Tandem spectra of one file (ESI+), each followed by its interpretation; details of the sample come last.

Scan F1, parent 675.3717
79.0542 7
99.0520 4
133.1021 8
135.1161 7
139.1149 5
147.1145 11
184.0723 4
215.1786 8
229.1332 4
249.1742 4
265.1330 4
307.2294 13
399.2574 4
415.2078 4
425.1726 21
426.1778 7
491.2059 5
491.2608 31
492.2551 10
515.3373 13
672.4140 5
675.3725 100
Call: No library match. No confident formula. Low-mass fragments fit 79.0542 C6H7+. Elutes at 485 s.

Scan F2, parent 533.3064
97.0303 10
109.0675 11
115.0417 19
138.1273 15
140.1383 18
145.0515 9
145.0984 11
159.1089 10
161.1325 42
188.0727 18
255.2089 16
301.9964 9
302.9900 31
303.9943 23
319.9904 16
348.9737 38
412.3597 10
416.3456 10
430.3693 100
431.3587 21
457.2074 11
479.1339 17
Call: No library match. No confident formula. Low-mass fragments fit 161.1325 C12H17+, 138.1273 C9H16N+. Elutes at 185 s.

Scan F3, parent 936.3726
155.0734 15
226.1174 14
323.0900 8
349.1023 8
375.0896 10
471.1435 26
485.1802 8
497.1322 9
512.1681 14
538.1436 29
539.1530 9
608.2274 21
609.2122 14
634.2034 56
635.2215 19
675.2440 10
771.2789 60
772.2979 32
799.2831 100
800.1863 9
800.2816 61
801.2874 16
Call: Tentatively COc1cc(C=C(Oc2cc3c(cc2OC)C=C(C(=O)NCCc2ccc(O)cc2)C(C(=O)NCCc2ccc(O)cc2)C3c2ccc(O)c(OC)c2)C(=O)NCCc2ccc(O)cc2)ccc1O or a related isomer (C54H53N3O12, [M+H]+). This scan alone may not settle the call. Elutes at 254 s.
Possible structures for C54H53N3O12 [M+H]+ (probability): COc1cc(C=C(Oc2cc3c(cc2OC)C=C(C(=O)NCCc2ccc(O)cc2)C(C(=O)NCCc2ccc(O)cc2)C3c2ccc(O)c(OC)c2)C(=O)NCCc2ccc(O)cc2)ccc1O, p=0.36; COc1cc(C2Oc3c(OC)cc(C=C(Oc4ccc(C=CC(=O)NCCc5ccc(O)cc5)cc4OC)C(=O)NCCc4ccc(O)cc4)cc3C2C(=O)NCCc2ccc(O)cc2)ccc1O, p=0.06; not listed, p=0.58
Assigned peaks: 800.2816 C45H42N3O11+; 799.2831 C46H43N2O11+; 772.2979 C45H44N2O10+•; 771.2789 C46H43O11+; 675.2440 C37H39O12+; 634.2034 C32H32N3O11+; 609.2122 C36H33O9+; 608.2274 C36H34NO8+; 485.1802 C26H29O9+; 471.1435 C28H23O7+; 155.0734 C11H9N+•

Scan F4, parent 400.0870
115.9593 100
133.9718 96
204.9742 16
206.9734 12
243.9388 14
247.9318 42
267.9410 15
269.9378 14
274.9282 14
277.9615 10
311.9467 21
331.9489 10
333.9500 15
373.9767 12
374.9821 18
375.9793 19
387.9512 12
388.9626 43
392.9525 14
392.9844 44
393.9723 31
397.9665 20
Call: Likely inorganic or metal-containing ion. Elutes at 45 s.

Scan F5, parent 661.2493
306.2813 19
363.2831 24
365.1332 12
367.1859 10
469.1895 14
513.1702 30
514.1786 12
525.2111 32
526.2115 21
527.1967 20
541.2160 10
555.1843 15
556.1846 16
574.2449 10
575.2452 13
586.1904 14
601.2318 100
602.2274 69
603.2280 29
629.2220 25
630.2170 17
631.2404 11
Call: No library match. No confident formula. Precursor loses CH4O to 629.2220, C3H2O3 to 575.2452. Elutes at 530 s.

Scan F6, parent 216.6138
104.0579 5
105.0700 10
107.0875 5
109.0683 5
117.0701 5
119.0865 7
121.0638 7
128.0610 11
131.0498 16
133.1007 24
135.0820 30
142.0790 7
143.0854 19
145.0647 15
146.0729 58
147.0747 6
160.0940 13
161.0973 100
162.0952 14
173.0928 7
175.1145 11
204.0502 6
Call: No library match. No confident formula. Elutes at 318 s.

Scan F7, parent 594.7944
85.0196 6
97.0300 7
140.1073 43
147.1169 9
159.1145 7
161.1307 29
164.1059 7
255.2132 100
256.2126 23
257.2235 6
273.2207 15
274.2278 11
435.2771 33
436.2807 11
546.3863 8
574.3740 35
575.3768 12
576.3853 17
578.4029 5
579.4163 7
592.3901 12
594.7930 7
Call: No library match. No confident formula. Low-mass fragments fit 147.1169 C11H15+, 140.1073 C8H14NO+. Elutes at 150 s.

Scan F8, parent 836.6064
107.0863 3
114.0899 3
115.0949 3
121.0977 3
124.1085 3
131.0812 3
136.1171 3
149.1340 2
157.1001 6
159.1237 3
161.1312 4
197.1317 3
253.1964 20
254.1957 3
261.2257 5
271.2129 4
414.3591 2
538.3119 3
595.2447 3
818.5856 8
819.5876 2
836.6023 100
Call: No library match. No confident formula. Low-mass fragments fit 159.1237 C6H15N4O+, 131.0812 C5H11N2O2+, 107.0863 C8H11+. Elutes at 405 s.

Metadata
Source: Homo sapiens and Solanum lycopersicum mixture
Mass spectrometer: maXis
Serum percent: 0
Extract: 70/30 methanol/water, SPE Oasis HLB
Material: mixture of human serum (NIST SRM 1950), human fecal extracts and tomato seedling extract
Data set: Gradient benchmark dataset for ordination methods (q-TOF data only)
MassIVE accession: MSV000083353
